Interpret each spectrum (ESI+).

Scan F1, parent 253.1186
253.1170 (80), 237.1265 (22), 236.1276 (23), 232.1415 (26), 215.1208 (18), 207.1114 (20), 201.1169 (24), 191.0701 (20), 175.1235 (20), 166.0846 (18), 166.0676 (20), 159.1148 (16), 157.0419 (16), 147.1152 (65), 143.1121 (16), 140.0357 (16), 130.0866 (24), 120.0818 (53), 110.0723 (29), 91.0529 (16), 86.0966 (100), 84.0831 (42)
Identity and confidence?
Best ion formula, uncertain: C12H17N2O4+. tR 78 s.

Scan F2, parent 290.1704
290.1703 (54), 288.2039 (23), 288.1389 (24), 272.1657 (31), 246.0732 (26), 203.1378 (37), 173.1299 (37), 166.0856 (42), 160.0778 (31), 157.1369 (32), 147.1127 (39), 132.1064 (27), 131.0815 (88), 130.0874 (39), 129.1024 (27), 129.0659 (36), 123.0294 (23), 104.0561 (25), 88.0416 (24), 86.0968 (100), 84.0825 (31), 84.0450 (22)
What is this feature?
Small ions: 130.0874 C6H12NO2+, 86.0968 C5H12N+, 84.0450 C4H6NO+. Formula candidates: C12H24N3O5+, score 0.24. tR 78 s.

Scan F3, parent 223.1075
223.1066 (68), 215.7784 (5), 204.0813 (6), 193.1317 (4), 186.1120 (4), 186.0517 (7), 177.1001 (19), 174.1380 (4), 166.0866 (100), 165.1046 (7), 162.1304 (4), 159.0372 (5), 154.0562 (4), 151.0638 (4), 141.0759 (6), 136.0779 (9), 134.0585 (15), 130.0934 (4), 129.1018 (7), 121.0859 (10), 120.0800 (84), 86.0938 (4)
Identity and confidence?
[M+H]+ of C11H14N2O3; a weak lead is Glycyl-phenylalanine, NCC(=O)NC(Cc1ccccc1)C(=O)O or something close to it. This scan alone may not settle the call. tR 79 s.
Ranked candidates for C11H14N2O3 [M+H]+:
Glycyl-phenylalanine, NCC(=O)NC(Cc1ccccc1)C(=O)O (53%)
none of these (47%)
Peak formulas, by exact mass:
120.0800 C8H10N+
166.0866 C9H12NO2+ (loss of C2H3NO)
223.1066 C11H15N2O3+ precursor

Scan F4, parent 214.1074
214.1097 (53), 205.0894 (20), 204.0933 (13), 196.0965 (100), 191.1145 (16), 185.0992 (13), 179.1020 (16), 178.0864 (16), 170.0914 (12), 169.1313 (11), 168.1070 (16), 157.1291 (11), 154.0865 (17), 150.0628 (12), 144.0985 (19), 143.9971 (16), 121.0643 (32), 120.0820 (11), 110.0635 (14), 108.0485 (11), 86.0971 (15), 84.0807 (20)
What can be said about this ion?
Precursor loses H2O to 196.0965, 2 H2O to 178.0864, C2H4O2 to 154.0865. Formula candidates: C10H16NO4+, score 0.83. Top candidate: [M+H]+ of C10H15NO4. If C10H16NO4+: main product ions: 196.0965 C10H14NO3+, 178.0864 C10H12NO2+, 154.0865 C8H12NO2+, 121.0643 C8H9O+, 120.0820 C8H10N+, 86.0971 C5H12N+, 84.0807 C5H10N+. tR 73 s.

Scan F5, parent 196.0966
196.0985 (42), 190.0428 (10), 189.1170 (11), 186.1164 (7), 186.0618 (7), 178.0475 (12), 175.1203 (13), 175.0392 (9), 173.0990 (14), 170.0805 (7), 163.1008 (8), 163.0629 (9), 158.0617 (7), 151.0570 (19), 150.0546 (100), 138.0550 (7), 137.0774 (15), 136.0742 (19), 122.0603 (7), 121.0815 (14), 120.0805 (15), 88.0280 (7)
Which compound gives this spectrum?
Likely formula C10H13NO3 ([M+H]+, ion C10H14NO3+). tR 74 s.

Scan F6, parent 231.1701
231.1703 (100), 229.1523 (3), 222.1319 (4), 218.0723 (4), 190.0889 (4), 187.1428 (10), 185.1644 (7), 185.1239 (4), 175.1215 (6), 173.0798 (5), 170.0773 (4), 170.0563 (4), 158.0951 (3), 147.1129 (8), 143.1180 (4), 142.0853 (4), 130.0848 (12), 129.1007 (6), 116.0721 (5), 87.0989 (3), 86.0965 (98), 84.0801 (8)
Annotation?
Likely formula C11H22N2O3 ([M+H]+, ion C11H23N2O3+). tR 76 s.
Ranked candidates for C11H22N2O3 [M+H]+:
CCCCNCC(=O)NC(C(=O)O)C(C)C (6%)
Leucylvaline, CC(C)CC(N)C(=O)NC(C(=O)O)C(C)C (4%)
none of these (90%)
Peak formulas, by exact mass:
84.0801 C5H10N+
86.0965 C5H12N+
147.1129 C6H15N2O2+ (loss of C5H8O)
185.1644 C10H21N2O+ (loss of CH2O2)
187.1428 C9H19N2O2+ (loss of C2H4O)
231.1703 C11H23N2O3+ precursor

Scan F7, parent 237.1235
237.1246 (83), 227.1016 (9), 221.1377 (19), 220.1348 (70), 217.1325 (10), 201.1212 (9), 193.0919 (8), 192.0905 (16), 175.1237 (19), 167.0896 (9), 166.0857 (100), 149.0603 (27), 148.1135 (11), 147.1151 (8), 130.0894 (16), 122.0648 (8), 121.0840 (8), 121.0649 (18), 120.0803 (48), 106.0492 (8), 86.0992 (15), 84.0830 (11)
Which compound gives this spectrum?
Likely formula C12H16N2O3 ([M+H]+, ion C12H17N2O3+). tR 77 s.
Ranked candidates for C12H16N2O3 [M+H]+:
Ala-phe, CC(N)C(=O)NC(Cc1ccccc1)C(=O)O (20%)
beta-Ala-Phe, NCCC(=O)NC(Cc1ccccc1)C(=O)O (15%)
none of these (65%)
Peak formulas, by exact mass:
106.0492 C3H8NO3+
120.0803 C8H10N+
121.0649 C8H9O+
149.0603 C9H9O2+ (loss of C3H8N2O)
166.0857 C9H12NO2+ (loss of C3H5NO)
175.1237 C11H15N2+ (loss of CH2O3)
237.1246 C12H17N2O3+ precursor

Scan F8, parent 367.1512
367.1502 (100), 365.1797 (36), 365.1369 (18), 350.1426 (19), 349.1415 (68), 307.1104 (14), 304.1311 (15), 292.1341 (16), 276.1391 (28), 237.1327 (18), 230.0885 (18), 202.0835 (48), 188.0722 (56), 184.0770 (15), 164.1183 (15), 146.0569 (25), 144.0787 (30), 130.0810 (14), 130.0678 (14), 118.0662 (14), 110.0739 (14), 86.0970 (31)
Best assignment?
Best ion formula, uncertain: C17H23N2O7+. This spectrum alone may not be enough to confirm it. tR 79 s.
Peak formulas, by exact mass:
86.0970 C5H12N+
118.0662 C8H8N+
184.0770 C12H10NO+
188.0722 C11H10NO2+
349.1415 C17H21N2O6+ (loss of H2O)
367.1502 C17H23N2O7+ precursor

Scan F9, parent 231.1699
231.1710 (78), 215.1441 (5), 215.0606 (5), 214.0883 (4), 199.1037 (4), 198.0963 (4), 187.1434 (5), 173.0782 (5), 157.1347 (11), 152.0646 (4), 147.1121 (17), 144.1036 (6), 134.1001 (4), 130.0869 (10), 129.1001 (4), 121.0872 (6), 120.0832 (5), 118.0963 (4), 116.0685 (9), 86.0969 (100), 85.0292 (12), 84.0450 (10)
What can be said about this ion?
Likely formula C11H22N2O3 ([M+H]+, ion C11H23N2O3+). Class: Carboxylic acids and derivatives. tR 74 s.
Peak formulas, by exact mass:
84.0450 C4H6NO+
85.0292 C4H5O2+
86.0969 C5H12N+
121.0872 C5H13O3+
130.0869 C6H12NO2+
147.1121 C6H15N2O2+ (loss of C5H8O)
157.1347 C8H17N2O+ (loss of C3H6O2)
187.1434 C9H19N2O2+ (loss of C2H4O)
231.1710 C11H23N2O3+ precursor

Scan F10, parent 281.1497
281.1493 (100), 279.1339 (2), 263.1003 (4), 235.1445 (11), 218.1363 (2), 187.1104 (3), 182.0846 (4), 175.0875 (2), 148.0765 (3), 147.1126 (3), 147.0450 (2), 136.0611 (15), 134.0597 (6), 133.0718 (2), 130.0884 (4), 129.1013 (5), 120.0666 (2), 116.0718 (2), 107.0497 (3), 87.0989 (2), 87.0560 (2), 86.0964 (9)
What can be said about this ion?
Likely formula C14H20N2O4 ([M+H]+, ion C14H21N2O4+). This scan alone may not settle the call. tR 73 s.
Ranked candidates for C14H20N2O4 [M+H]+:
2-(5-aminopentanoylamino)-3-(4-hydroxyphenyl)propanoic acid, NCCCCC(=O)NC(Cc1ccc(O)cc1)C(=O)O (13%)
Val-Tyr, CC(C)C(N)C(=O)NC(Cc1ccc(O)cc1)C(=O)O (5%)
2-(3-aminopentanoylamino)-3-(4-hydroxyphenyl)propanoic acid, CCC(N)CC(=O)NC(Cc1ccc(O)cc1)C(=O)O (5%)
CCNCCC(=O)NC(Cc1ccc(O)cc1)C(=O)O (4%)
2-(4-aminopentanoylamino)-3-(4-hydroxyphenyl)propanoic acid, CC(N)CCC(=O)NC(Cc1ccc(O)cc1)C(=O)O (4%)
none of these (69%)
Peak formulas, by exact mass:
86.0964 C5H12N+
87.0560 C3H7N2O+
107.0497 C7H7O+
116.0718 C5H10NO2+
120.0666 C4H10NO3+
129.1013 C6H13N2O+
134.0597 C8H8NO+
136.0611 C4H10NO4+
147.0450 C9H7O2+
147.1126 C6H15N2O2+
148.0765 C9H10NO+
175.0875 C10H11N2O+
187.1104 C13H15O+ (loss of CH6N2O3)
235.1445 C13H19N2O2+ (loss of CH2O2)
281.1493 C14H21N2O4+ precursor

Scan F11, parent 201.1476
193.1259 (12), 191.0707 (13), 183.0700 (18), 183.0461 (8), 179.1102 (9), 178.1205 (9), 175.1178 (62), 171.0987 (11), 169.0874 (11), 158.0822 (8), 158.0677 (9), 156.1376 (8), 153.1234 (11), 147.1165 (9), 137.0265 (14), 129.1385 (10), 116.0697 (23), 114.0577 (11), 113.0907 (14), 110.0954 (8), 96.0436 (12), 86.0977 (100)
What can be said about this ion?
Small ions: 129.1385 C7H17N2+. tR 73 s.

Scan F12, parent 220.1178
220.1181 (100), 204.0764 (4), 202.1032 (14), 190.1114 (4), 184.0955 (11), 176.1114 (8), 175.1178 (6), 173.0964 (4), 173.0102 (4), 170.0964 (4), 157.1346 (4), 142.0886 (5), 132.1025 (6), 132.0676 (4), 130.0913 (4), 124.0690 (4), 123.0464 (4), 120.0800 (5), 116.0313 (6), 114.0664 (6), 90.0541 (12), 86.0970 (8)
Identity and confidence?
Best ion formula, uncertain: C9H18NO5+. tR 72 s.

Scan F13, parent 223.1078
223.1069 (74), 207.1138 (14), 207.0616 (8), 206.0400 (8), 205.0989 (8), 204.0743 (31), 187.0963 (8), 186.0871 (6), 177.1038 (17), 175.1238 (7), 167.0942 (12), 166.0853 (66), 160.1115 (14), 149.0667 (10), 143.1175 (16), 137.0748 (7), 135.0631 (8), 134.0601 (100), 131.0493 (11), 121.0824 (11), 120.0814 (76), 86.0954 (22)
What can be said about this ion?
[M+H]+ of C11H14N2O3; a weak lead is Glycyl-phenylalanine, NCC(=O)NC(Cc1ccccc1)C(=O)O or something close to it. tR 77 s.
Ranked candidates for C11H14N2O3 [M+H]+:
Glycyl-phenylalanine, NCC(=O)NC(Cc1ccccc1)C(=O)O (57%)
none of these (43%)
Peak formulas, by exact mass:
86.0954 C5H12N+
120.0814 C8H10N+
131.0493 C9H7O+ (loss of C2H8N2O2)
134.0601 C8H8NO+ (loss of C3H7NO2)
166.0853 C9H12NO2+ (loss of C2H3NO)
205.0989 C11H13N2O2+ (loss of H2O)
223.1069 C11H15N2O3+ precursor

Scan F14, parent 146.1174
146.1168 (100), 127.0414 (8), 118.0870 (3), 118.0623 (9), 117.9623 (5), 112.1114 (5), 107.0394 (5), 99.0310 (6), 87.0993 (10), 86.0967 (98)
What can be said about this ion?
Precursor loses C2H4O2 to 86.0967. Small ions: 86.0967 C5H12N+. Formula candidates: C7H16NO2+, score 0.39. tR 80 s.

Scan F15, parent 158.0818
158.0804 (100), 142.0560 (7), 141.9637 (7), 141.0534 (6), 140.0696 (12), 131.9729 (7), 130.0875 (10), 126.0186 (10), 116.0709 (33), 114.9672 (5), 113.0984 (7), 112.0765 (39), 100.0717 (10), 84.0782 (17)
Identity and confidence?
[M+H]+ of C7H11NO3; a weak lead is N-acetylproline, CC(=O)N1CCCC1C(=O)O or something close to it. tR 72 s.
Ranked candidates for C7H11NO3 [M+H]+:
N-acetylproline, CC(=O)N1CCCC1C(=O)O (43%)
none of these (57%)
Peak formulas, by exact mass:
112.0765 C6H10NO+ (loss of CH2O2)
116.0709 C5H10NO2+ (loss of C2H2O)
130.0875 C6H12NO2+ (loss of CO)
140.0696 C7H10NO2+ (loss of H2O)
141.0534 C7H9O3+ (loss of NH3)
158.0804 C7H12NO3+ precursor

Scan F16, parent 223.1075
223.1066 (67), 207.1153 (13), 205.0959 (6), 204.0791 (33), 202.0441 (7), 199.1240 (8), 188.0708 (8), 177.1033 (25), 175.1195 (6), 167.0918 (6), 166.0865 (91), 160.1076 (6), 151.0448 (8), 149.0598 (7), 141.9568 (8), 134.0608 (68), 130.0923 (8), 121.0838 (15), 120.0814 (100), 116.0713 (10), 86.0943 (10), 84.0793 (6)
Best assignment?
[M+H]+ of C11H14N2O3; a weak lead is Glycyl-phenylalanine, NCC(=O)NC(Cc1ccccc1)C(=O)O or something close to it. tR 78 s.
Ranked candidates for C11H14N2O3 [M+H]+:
Glycyl-phenylalanine, NCC(=O)NC(Cc1ccccc1)C(=O)O (57%)
none of these (43%)
Peak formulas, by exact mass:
116.0713 C5H10NO2+
120.0814 C8H10N+
134.0608 C8H8NO+ (loss of C3H7NO2)
149.0598 C9H9O2+ (loss of C2H6N2O)
166.0865 C9H12NO2+ (loss of C2H3NO)
177.1033 C10H13N2O+ (loss of CH2O2)
188.0708 C11H10NO2+ (loss of H2O + NH3)
205.0959 C11H13N2O2+ (loss of H2O)
223.1066 C11H15N2O3+ precursor

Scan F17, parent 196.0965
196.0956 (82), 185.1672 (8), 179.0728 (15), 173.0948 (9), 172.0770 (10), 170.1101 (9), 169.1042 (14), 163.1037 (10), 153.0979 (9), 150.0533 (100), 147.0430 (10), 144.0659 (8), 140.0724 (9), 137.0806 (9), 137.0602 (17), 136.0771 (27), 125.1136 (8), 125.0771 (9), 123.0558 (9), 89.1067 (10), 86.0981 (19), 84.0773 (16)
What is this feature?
Composition C10H14NO3+; not identified further. This scan alone may not settle the call. tR 73 s.

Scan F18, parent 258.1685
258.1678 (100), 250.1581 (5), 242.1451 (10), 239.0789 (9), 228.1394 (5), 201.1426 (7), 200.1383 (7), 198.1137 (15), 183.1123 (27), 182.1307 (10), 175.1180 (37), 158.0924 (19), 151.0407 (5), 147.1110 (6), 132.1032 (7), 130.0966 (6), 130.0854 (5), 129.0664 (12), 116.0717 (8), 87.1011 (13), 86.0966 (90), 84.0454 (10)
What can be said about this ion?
Best ion formula, uncertain: C13H24NO4+. This spectrum alone may not be enough to confirm it. tR 77 s.

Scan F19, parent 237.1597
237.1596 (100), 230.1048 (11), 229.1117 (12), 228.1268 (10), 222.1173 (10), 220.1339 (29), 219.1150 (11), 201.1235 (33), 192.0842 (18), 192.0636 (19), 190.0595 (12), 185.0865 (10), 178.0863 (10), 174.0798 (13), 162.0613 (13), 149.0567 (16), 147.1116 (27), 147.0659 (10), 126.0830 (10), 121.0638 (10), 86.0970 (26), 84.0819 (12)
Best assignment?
Best ion formula, uncertain: C13H21N2O2+. tR 75 s.

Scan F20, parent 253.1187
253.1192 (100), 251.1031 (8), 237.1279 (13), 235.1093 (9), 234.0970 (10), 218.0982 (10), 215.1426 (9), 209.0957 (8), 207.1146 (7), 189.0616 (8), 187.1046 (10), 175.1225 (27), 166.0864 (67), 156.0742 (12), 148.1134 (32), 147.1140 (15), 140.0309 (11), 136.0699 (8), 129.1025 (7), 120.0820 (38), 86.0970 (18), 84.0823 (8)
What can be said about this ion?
Best ion formula, uncertain: C12H17N2O4+. tR 76 s.
Ranked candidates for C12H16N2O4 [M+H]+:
Ser-phe, NC(CO)C(=O)NC(Cc1ccccc1)C(=O)O (17%)
none of these (83%)
Peak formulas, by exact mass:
86.0970 C5H12N+
120.0820 C8H10N+
129.1025 C6H13N2O+
148.1134 C10H14N+
166.0864 C9H12NO2+ (loss of C3H5NO2)
175.1225 C11H15N2+ (loss of CH2O4)
235.1093 C12H15N2O3+ (loss of H2O)
253.1192 C12H17N2O4+ precursor

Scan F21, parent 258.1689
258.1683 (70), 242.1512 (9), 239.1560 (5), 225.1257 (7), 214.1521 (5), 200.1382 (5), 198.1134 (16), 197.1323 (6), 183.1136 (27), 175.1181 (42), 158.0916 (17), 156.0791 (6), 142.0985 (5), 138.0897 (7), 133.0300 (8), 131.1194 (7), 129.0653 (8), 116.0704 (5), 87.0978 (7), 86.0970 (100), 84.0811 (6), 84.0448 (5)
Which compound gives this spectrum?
Best ion formula, uncertain: C13H24NO4+. This spectrum alone may not be enough to confirm it. tR 76 s.
Ranked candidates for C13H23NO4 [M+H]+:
4-oxo-4-(2,2,6,6-tetramethylpiperidin-4-yl)oxybutanoic acid, CC1(C)CC(OC(=O)CCC(=O)O)CC(C)(C)N1 (30%)
none of these (70%)
Peak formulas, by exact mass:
84.0448 C4H6NO+
84.0811 C5H10N+
86.0970 C5H12N+
116.0704 C5H10NO2+
198.1134 C10H16NO3+ (loss of C3H8O)
258.1683 C13H24NO4+ precursor

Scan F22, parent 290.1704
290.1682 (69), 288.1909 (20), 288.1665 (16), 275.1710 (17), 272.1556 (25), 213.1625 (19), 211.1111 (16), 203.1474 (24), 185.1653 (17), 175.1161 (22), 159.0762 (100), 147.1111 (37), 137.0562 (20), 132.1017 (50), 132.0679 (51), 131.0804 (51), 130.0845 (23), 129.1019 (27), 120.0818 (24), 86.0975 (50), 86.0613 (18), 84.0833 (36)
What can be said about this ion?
Small ions: 131.0804 C5H11N2O2+, 120.0818 C8H10N+, 86.0975 C5H12N+, 86.0613 C4H8NO+. tR 76 s.

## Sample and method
Source: Mus musculus
Mass spectrometer: Bruker impact HD (Q-TOF)
Sample metadata: material: cecum; time: embryonic day 17.5
Project: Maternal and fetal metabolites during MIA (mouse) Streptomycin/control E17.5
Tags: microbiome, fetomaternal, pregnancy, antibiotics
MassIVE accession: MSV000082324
